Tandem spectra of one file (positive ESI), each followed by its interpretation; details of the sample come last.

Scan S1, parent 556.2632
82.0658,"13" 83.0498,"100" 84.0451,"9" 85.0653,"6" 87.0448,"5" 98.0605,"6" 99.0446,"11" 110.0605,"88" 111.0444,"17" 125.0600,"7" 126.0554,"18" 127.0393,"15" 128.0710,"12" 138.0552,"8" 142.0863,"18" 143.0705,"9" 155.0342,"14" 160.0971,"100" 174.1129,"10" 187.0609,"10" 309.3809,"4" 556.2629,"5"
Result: Small ions: 99.0446 C5H7O2+, 87.0448 C4H7O2+, 85.0653 C5H9O+, 84.0451 C4H6NO+, 83.0498 C5H7O+, 82.0658 C5H8N+. Observed at 2.4 min.

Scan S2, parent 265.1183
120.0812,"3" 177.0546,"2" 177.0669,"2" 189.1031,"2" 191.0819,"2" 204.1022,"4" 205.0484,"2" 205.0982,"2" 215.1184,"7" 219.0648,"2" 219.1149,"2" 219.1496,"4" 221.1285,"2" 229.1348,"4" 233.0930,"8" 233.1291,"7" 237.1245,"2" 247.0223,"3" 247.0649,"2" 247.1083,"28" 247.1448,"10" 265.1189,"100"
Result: Likely formula C13H16N2O4 ([M+H]+, ion C13H17N2O4+). Estimated probability 0.72. Observed at 2.7 min.
Peak formulas, by exact mass: 120.0812 C8H10N+; 177.0546 C10H9O3+ (C3H8N2O lost); 177.0669 C9H9N2O2+ (C4H8O2 lost); 189.1031 C11H13N2O+ (C2H4O3 lost); 191.0819 C10H11N2O2+ (C3H6O2 lost); 204.1022 C12H14NO2+ (CH3NO2 lost); 205.0982 C11H13N2O2+ (C2H4O2 lost); 219.0648 C12H11O4+ (CH6N2 lost); 219.1149 C12H15N2O2+ (CH2O2 lost); 221.1285 C12H17N2O2+ (CO2 lost); 233.0930 C12H13N2O3+ (CH4O lost); 237.1245 C12H17N2O3+ (CO lost); 247.1083 C13H15N2O3+ (H2O lost); 265.1189 precursor

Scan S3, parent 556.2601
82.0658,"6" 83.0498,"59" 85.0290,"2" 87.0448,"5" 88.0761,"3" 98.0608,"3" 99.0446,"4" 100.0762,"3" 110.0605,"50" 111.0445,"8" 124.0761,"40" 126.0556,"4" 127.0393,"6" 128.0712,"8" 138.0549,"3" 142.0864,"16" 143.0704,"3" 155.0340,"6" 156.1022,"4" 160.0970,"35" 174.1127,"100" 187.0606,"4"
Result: Best ion formula, uncertain: C23H42NO14+. A better scan would help confirm this. Estimated probability 0.86. Observed at 2.5 min.
Peak formulas, by exact mass: 82.0658 C5H8N+; 83.0498 C5H7O+; 87.0448 C4H7O2+; 110.0605 C6H8NO+; 111.0445 C6H7O2+; 124.0761 C7H10NO+; 127.0393 C6H7O3+; 128.0712 C6H10NO2+; 142.0864 C7H12NO2+; 155.0340 C7H7O4+; 156.1022 C8H14NO2+; 160.0970 C7H14NO3+; 174.1127 C8H16NO3+

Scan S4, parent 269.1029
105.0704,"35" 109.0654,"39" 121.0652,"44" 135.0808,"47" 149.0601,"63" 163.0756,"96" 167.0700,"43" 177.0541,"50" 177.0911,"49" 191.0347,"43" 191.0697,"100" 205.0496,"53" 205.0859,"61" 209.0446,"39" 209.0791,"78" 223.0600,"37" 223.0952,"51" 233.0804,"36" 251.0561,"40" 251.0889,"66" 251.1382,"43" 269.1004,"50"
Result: The ion is C13H17O6+. Estimated probability 1.00. Observed at 2.8 min.
Peak formulas, by exact mass: 105.0704 C8H9+; 109.0654 C7H9O+; 121.0652 C8H9O+; 135.0808 C9H11O+; 149.0601 C9H9O2+; 163.0756 C10H11O2+; 167.0700 C9H11O3+; 177.0911 C11H13O2+ (C2H4O4 lost); 191.0347 C10H7O4+ (C3H10O2 lost); 205.0496 C11H9O4+ (C2H8O2 lost); 205.0859 C12H13O3+ (CH2O2 + H2O lost); 209.0446 C10H9O5+ (C3H8O lost); 223.0600 C11H11O5+ (C2H6O lost); 233.0804 C13H13O4+ (2 H2O lost); 269.1004 precursor

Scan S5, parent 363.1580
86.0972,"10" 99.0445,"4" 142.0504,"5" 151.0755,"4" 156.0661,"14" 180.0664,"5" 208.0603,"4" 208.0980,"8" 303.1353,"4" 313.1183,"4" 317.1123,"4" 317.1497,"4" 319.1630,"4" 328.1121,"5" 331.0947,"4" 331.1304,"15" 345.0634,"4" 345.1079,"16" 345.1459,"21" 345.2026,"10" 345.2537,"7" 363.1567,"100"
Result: Small ions: 142.0504 C6H8NO3+, 86.0972 C5H12N+. Observed at 2.8 min.

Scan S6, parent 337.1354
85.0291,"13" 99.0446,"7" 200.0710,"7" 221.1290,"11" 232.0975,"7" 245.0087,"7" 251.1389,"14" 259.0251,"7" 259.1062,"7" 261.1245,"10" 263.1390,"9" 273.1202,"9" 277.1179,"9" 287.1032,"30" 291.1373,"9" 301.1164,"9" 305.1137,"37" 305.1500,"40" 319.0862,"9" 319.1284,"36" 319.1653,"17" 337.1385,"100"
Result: Probably not a sample metabolite as such: calcium adduct ion, CaC8H26N4O6Na+. Estimated probability 0.56. Observed at 2.9 min.

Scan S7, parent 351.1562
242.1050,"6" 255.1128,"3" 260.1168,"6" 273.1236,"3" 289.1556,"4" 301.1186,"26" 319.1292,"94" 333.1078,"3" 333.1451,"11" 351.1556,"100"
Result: Likely formula C17H22N2O6 ([M+H]+, ion C17H23N2O6+). Estimated probability 0.86. Observed at 2.4 min.
Peak formulas, by exact mass: 301.1186 C16H17N2O4+ (CH6O2 lost); 319.1292 C16H19N2O5+ (CH4O lost); 333.1451 C17H21N2O5+ (H2O lost); 351.1556 precursor

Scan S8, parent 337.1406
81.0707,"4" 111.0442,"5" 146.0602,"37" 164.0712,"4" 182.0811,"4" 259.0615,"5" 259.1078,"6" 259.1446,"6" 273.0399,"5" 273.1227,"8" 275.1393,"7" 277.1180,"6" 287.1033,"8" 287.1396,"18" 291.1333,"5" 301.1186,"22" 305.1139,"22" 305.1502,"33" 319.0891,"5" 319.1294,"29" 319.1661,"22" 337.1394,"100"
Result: Likely formula C16H20N2O6 ([M+H]+, ion C16H21N2O6+). Estimated probability 0.76. Observed at 2.7 min.
Peak formulas, by exact mass: 81.0707 C6H9+; 111.0442 C6H7O2+; 146.0602 C9H8NO+; 164.0712 C9H10NO2+; 182.0811 C9H12NO3+; 259.0615 C14H11O5+ (C2H10N2O lost); 259.1078 C14H15N2O3+ (C2H6O3 lost); 259.1446 C15H19N2O2+ (CH2O4 lost); 273.1227 C12H19NO6+•; 275.1393 C15H19N2O3+ (CH2O3 lost); 277.1180 C14H17N2O4+ (C2H4O2 lost); 287.1033 C15H15N2O4+ (CH6O2 lost); 291.1333 C15H19N2O4+ (CH2O2 lost); 301.1186 C16H17N2O4+ (2 H2O lost); 305.1139 C15H17N2O5+ (CH4O lost); 319.1294 C16H19N2O5+ (H2O lost); 337.1394 precursor

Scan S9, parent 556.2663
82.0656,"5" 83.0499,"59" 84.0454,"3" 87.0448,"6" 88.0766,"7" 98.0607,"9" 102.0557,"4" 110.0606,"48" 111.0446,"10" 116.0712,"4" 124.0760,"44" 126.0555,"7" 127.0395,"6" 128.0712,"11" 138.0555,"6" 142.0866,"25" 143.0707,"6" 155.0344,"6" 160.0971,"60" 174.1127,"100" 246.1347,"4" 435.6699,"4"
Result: Small ions: 98.0607 C5H8NO+, 88.0766 C4H10NO+, 87.0448 C4H7O2+, 83.0499 C5H7O+, 82.0656 C5H8N+. Ranked ion formulas (unconfirmed): C27H43NO9P+ 0.20. Observed at 2.5 min.

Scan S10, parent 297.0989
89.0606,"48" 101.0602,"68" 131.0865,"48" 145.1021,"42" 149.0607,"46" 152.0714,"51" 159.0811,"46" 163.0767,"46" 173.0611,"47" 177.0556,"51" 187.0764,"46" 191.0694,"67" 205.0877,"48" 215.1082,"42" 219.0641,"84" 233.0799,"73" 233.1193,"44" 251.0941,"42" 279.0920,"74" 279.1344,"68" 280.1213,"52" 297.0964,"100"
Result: Best ion formula, uncertain: C14H17O7+. A better scan would help confirm this. Estimated probability 0.59. Observed at 2.8 min.
Peak formulas, by exact mass: 89.0606 C4H9O2+; 101.0602 C5H9O2+; 131.0865 C10H11+; 145.1021 C11H13+; 149.0607 C9H9O2+; 159.0811 C11H11O+; 163.0767 C10H11O2+; 173.0611 C11H9O2+; 177.0556 C10H9O3+; 187.0764 C12H11O2+; 205.0877 C12H13O3+ (C2H4O4 lost); 297.0964 precursor

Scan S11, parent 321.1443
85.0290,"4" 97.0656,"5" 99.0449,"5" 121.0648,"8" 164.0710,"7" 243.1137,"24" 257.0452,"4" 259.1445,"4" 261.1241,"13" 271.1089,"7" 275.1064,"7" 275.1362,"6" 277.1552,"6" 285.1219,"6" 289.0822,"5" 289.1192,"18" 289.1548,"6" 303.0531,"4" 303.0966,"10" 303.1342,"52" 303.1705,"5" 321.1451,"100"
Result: Best ion formula, uncertain: C16H21N2O5+. A better scan would help confirm this. Estimated probability 0.86. Observed at 2.9 min.
Peak formulas, by exact mass: 85.0290 C4H5O2+; 97.0656 C6H9O+; 99.0449 C5H7O2+; 121.0648 C8H9O+; 164.0710 C9H10NO2+; 243.1137 C14H15N2O2+ (C2H6O3 lost); 259.1445 C15H19N2O2+ (CH2O3 lost); 261.1241 C14H17N2O3+ (C2H4O2 lost); 271.1089 C15H15N2O3+ (CH6O2 lost); 277.1552 C15H21N2O3+ (CO2 lost); 289.1192 C15H17N2O4+ (CH4O lost); 303.1342 C16H19N2O4+ (H2O lost); 321.1451 precursor
Structure candidates for C16H20N2O5 [M+H]+, most likely first: 11% COCCNC(=O)c1onc(-c2ccc(OC)cc2)c1C(C)O; 89% other

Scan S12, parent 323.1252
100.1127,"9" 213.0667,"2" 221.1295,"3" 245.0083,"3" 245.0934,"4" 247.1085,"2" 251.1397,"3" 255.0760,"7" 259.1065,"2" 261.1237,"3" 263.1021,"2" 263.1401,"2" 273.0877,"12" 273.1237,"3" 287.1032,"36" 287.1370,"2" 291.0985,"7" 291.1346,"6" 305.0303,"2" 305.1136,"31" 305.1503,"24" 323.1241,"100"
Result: Likely formula C15H18N2O6 ([M+H]+, ion C15H19N2O6+). Estimated probability 0.87. Observed at 2.5 min.
Peak formulas, by exact mass: 100.1127 C6H14N+; 213.0667 C12H9N2O2+; 221.1295 C12H17N2O2+; 245.0934 C13H13N2O3+ (C2H6O3 lost); 247.1085 C13H15N2O3+ (C2H4O3 lost); 251.1397 C13H19N2O3+ (C2O3 lost); 255.0760 C14H11N2O3+ (CH8O3 lost); 261.1237 C14H17N2O3+ (CH2O3 lost); 263.1021 C13H15N2O4+ (C2H4O2 lost); 273.0877 C14H13N2O4+ (CH6O2 lost); 287.1032 C15H15N2O4+ (2 H2O lost); 291.0985 C14H15N2O5+ (CH4O lost); 305.1136 C15H17N2O5+ (H2O lost); 323.1241 precursor

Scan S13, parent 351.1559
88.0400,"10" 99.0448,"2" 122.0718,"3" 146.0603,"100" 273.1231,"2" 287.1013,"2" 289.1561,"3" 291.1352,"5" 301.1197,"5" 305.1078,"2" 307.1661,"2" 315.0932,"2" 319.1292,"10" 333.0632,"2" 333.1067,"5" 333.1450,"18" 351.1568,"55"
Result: Probably not a sample metabolite as such: calcium adduct ion, CaC14H28N2O4Na+. Estimated probability 0.51. Observed at 2.8 min.

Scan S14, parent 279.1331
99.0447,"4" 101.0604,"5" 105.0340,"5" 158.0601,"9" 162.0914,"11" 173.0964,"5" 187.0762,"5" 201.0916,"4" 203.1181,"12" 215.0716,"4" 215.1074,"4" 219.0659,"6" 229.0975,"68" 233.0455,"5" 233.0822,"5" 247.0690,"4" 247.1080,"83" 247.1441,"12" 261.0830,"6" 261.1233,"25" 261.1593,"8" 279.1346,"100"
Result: Best ion formula, uncertain: C14H19N2O4+. A better scan would help confirm this. Estimated probability 0.85. Observed at 2.9 min.
Peak formulas, by exact mass: 99.0447 C5H7O2+; 101.0604 C5H9O2+; 105.0340 C7H5O+; 158.0601 C10H8NO+; 162.0914 C10H12NO+; 173.0964 C12H13O+; 187.0762 C12H11O2+ (C2H8N2O2 lost); 201.0916 C13H13O2+ (CH6N2O2 lost); 203.1181 C12H15N2O+ (C2H4O3 lost); 215.0716 C13H11O3+ (CH8N2O lost); 219.0659 C12H11O4+ (C2H8N2 lost); 229.0975 C13H13N2O2+ (CH6O2 lost); 233.0822 C13H13O4+ (CH6N2 lost); 247.1080 C13H15N2O3+ (CH4O lost); 261.1233 C14H17N2O3+ (H2O lost); 279.1346 precursor

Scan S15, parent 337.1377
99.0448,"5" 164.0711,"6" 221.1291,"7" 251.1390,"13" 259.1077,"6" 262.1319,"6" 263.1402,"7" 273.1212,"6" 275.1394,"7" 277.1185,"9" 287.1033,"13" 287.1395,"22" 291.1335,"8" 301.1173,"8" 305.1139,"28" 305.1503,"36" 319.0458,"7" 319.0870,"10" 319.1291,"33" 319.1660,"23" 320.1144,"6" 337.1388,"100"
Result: Best ion formula, uncertain: C16H21N2O6+. Estimated probability 0.83. Observed at 2.8 min.
Peak formulas, by exact mass: 99.0448 C5H7O2+; 164.0711 C9H10NO2+; 221.1291 C12H17N2O2+; 251.1390 C13H19N2O3+ (C3H2O3 lost); 259.1077 C14H15N2O3+ (C2H6O3 lost); 262.1319 C14H18N2O3+•; 263.1402 C14H19N2O3+ (C2H2O3 lost); 273.1212 C12H19NO6+•; 275.1394 C15H19N2O3+ (CH2O3 lost); 277.1185 C14H17N2O4+ (C2H4O2 lost); 287.1033 C15H15N2O4+ (CH6O2 lost); 291.1335 C15H19N2O4+ (CH2O2 lost); 305.1139 C15H17N2O5+ (CH4O lost); 319.1291 C16H19N2O5+ (H2O lost); 320.1144 C16H18NO6+ (NH3 lost); 337.1388 precursor

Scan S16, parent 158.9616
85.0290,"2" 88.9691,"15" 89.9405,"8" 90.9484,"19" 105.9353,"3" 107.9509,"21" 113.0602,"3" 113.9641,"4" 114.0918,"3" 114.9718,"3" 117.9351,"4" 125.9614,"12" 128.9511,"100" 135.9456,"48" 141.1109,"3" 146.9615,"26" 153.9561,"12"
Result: Likely inorganic or metal-containing ion. Estimated probability 0.80. Observed at 2.4 min.

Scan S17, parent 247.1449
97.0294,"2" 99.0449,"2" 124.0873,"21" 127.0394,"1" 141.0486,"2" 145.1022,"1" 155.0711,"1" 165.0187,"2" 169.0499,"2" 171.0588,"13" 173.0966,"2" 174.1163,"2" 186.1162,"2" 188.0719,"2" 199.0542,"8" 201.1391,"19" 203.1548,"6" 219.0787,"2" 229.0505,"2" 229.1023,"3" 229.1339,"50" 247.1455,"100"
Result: Best ion formula, uncertain: C14H19N2O2+. A better scan would help confirm this. Estimated probability 0.88. Observed at 2.7 min.
Peak formulas, by exact mass: 188.0719 C11H10NO2+ (C3H9N lost); 201.1391 C13H17N2+ (CH2O2 lost); 203.1548 C13H19N2+ (CO2 lost); 229.1339 C14H17N2O+ (H2O lost); 247.1455 precursor

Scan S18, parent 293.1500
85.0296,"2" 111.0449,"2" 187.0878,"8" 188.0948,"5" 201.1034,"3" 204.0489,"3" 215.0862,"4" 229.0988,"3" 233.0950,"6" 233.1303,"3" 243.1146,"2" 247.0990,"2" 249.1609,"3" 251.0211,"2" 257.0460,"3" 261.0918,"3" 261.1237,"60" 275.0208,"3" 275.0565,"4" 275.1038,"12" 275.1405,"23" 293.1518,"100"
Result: Likely formula C15H20N2O4 ([M+H]+, ion C15H21N2O4+). A better scan would help confirm this. Estimated probability 0.78. Observed at 2.8 min.
Peak formulas, by exact mass: 85.0296 C4H5O2+; 187.0878 C11H11N2O+; 201.1034 C12H13N2O+ (C3H8O3 lost); 229.0988 C13H13N2O2+ (C2H8O2 lost); 233.1303 C13H17N2O2+ (C2H4O2 lost); 249.1609 C14H21N2O2+ (CO2 lost); 261.1237 C14H17N2O3+ (CH4O lost); 275.1405 C15H19N2O3+ (H2O lost); 293.1518 precursor

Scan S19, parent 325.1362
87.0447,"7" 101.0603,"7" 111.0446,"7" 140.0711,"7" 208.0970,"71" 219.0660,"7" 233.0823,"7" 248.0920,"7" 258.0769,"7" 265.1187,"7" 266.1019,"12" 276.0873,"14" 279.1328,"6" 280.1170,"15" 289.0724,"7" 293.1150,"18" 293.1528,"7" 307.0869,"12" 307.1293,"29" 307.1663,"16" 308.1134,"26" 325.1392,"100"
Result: Precursor loses CH3NO to 280.1170. Small ions: 87.0447 C4H7O2+. Ranked ion formulas (unconfirmed): C13H22N2NaO6+ 0.36. Observed at 2.7 min.

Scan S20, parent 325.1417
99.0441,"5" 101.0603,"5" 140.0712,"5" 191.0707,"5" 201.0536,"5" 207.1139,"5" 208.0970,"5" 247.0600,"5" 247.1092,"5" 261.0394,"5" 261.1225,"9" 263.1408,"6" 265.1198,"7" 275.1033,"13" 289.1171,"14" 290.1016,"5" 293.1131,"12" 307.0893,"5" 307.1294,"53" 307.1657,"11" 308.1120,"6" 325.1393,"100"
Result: Best ion formula, uncertain: C15H21N2O6+. A better scan would help confirm this. Estimated probability 0.86. Observed at 2.6 min.
Peak formulas, by exact mass: 99.0441 C5H7O2+; 101.0603 C5H9O2+; 140.0712 C7H10NO2+; 191.0707 C11H11O3+; 207.1139 C11H15N2O2+; 208.0970 C11H14NO3+; 247.0600 C13H11O5+ (C2H10N2O lost); 247.1092 C13H15N2O3+ (C2H6O3 lost); 263.1408 C14H19N2O3+ (CH2O3 lost); 265.1198 C13H17N2O4+ (C2H4O2 lost); 275.1033 C14H15N2O4+ (CH6O2 lost); 293.1131 C14H17N2O5+ (CH4O lost); 307.1294 C15H19N2O5+ (H2O lost); 325.1393 precursor

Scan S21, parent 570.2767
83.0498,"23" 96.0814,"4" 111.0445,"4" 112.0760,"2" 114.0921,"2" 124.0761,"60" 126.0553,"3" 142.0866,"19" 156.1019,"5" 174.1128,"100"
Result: Small ions: 83.0498 C5H7O+. Ranked ion formulas (unconfirmed): C24H44NO14+ 0.23. Observed at 2.5 min.

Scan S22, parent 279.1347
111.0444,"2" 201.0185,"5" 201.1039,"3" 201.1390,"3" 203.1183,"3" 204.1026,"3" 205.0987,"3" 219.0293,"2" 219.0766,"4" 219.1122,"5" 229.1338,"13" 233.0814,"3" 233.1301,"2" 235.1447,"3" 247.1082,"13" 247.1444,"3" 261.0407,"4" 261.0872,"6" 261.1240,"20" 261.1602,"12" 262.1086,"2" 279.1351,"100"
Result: The ion is C14H19N2O4+. A better scan would help confirm this. Estimated probability 0.90. Observed at 2.6 min.
Peak formulas, by exact mass: 111.0444 C6H7O2+; 201.1039 C12H13N2O+ (C2H6O3 lost); 201.1390 C13H17N2+ (CH2O4 lost); 203.1183 C12H15N2O+ (C2H4O3 lost); 204.1026 C12H14NO2+ (C2H5NO2 lost); 205.0987 C11H13N2O2+ (C3H6O2 lost); 219.0766 C11H11N2O3+ (C3H8O lost); 233.0814 C13H13O4+ (CH6N2 lost); 233.1301 C13H17N2O2+ (CH2O2 lost); 235.1447 C13H19N2O2+ (CO2 lost); 247.1082 C13H15N2O3+ (CH4O lost); 261.1240 C14H17N2O3+ (H2O lost); 262.1086 C14H16NO4+ (NH3 lost); 279.1351 precursor

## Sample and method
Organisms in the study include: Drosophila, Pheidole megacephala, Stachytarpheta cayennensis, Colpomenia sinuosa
MS platform: Q Exactive
Material: seawater dissolved organic matter
Method: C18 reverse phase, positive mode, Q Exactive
Latitude and longitude as deposited: 21.64 N, 158.06 W
Extract: methanol (100%)
Title: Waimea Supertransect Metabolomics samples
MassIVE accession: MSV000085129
